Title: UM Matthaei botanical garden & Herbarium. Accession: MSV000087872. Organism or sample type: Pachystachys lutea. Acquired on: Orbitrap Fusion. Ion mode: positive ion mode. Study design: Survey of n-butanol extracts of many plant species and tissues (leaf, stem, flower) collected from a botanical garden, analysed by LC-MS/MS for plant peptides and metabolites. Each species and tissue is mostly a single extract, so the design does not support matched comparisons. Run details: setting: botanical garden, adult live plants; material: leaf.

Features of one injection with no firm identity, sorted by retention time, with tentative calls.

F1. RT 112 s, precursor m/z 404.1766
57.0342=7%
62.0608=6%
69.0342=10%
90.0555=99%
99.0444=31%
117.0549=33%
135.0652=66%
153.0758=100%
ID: Formula candidates: C14H30NO12+ (score 0.86, explains 77%). Under C14H30NO12+: main product ions: 153.0758 C5H13O5+, 135.0652 C5H11O4+, 117.0549 C5H9O3+, 99.0444 C5H7O2+, 69.0342 C4H5O+, 57.0342 C3H5O+.

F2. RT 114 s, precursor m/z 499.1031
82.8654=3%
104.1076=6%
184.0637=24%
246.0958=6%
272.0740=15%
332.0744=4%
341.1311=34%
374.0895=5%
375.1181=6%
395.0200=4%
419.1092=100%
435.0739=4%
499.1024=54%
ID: By mass alone: 104.1076 C5H14NO+. Formula candidates: C20H23N2O11S+ (score 0.24, explains 83%).

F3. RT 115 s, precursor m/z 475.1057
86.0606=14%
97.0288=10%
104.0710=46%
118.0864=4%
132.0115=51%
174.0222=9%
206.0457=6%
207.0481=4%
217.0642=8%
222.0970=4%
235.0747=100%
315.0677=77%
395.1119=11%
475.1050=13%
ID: By mass alone: 104.0710 C4H10NO2+, 97.0288 C5H5O2+, 86.0606 C4H8NO+.

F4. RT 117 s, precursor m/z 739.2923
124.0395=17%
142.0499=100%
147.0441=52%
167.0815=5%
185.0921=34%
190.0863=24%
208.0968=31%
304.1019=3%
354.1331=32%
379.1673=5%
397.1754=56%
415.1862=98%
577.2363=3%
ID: Losses from the precursor: C12H20O10 to 415.1862. By mass alone: 142.0499 C6H8NO3+, 124.0395 C6H6NO2+. Formula candidates: C34H47N2O16+ (score 0.48, explains 95%).

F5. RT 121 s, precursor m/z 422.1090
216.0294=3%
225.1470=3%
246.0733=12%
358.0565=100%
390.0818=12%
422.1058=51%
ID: Losses from the precursor: CH4O to 390.0818. Formula candidates: C14H25NNaO10S+ (score 0.14, explains 92%).

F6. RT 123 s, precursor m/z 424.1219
190.0860=3% "C11H12NO2+"
199.0211=2% "C6H8NaO6+"
212.0683=4% "C11H11NNaO2+"
230.0788=46% "C11H13NNaO3+"
244.0966=3% "C14H14NO3+"
246.0739=2% "C11H13NNaO4+"
262.0158=8%
280.0261=7%
360.1052=3% "C16H19NNaO7+ (loss of CH2O2 + H2O)"
388.1003=39%
406.1110=10% "C17H21NNaO9+ (loss of H2O)"
424.1214=100% "precursor"
ID: Likely formula C17H23NO10 ([M+Na]+, ion C17H23NNaO10+). Confidence 0.87.

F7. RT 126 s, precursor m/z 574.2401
147.0441=53% "C9H7O2+"
148.0475=4%
208.0968=100% "C11H14NO3+"
209.1003=8%
246.0434=4%
264.0543=14% "C15H8N2O3+•"
308.0965=18%
389.1229=94% "C20H21O8+"
390.1259=11%
408.0964=54%
409.0998=15%
ID: Best ion formula, uncertain: C28H36N3O10+. This ion alone may not settle the call. Confidence 0.52.

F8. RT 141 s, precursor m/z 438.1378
230.0789=28% "C11H13NNaO3+"
250.0070=5%
268.0176=3%
312.0393=5%
320.0125=7%
330.0500=11%
338.0233=4%
362.0211=3%
388.0998=41%
392.0331=17%
392.1171=9%
406.1140=12%
420.1274=10% "C18H23NNaO9+ (loss of H2O)"
438.1393=100% "precursor"
ID: Likely formula C18H25NO10 ([M+Na]+, ion C18H25NNaO10+). This ion alone may not settle the call. Confidence 0.75.
